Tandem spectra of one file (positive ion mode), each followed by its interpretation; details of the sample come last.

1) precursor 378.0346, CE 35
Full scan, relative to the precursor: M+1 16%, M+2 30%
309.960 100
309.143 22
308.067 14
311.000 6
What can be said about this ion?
Reads as inorganic or metal-containing ion. A better scan would help confirm this. Confidence 0.78. Retention 1.5 min.

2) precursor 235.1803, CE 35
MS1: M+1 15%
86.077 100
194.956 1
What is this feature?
Ion formula probably C14H23N2O+. A better scan would help confirm this. Much of the strong signal is not assigned to this ion. Retention 1.5 min.

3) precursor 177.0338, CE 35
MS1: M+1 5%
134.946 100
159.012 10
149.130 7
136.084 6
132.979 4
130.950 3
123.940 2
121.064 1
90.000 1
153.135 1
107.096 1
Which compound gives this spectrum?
Reads as inorganic or metal-containing ion. A better scan would help confirm this. Confidence 0.78. Retention 1.5 min.

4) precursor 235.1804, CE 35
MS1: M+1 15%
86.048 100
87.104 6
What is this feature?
Ion formula probably C14H23N2O+. A better scan would help confirm this. Confidence 0.86. Retention 1.5 min.

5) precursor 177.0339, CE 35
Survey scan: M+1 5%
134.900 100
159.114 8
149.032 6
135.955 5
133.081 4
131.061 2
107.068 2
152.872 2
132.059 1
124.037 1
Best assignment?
Reads as inorganic or metal-containing ion. A better scan would help confirm this. Confidence 0.78. Retention 1.5 min.

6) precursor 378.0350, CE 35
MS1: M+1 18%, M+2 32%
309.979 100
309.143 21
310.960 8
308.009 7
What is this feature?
Reads as inorganic or metal-containing ion. A better scan would help confirm this. Confidence 0.78. Retention 1.5 min.

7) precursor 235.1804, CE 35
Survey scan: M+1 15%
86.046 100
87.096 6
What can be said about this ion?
Ion formula probably C14H23N2O+. A better scan would help confirm this. Much of the strong signal is not assigned to this ion. Retention 1.6 min.

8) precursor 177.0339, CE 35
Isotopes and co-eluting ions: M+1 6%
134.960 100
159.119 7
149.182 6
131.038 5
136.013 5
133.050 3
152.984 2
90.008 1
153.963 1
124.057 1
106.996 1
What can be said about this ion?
Reads as inorganic or metal-containing ion. A better scan would help confirm this. Confidence 0.78. Retention 1.6 min.

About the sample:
Listed for the study as a whole: Jatropha curcas, blank sample
Acquired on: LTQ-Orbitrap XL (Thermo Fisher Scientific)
Sample: dev stage: stage 4; isolate: KDRI2022_SE15_JC0004; organism: Jatropha curcas; tissue: fruit
Data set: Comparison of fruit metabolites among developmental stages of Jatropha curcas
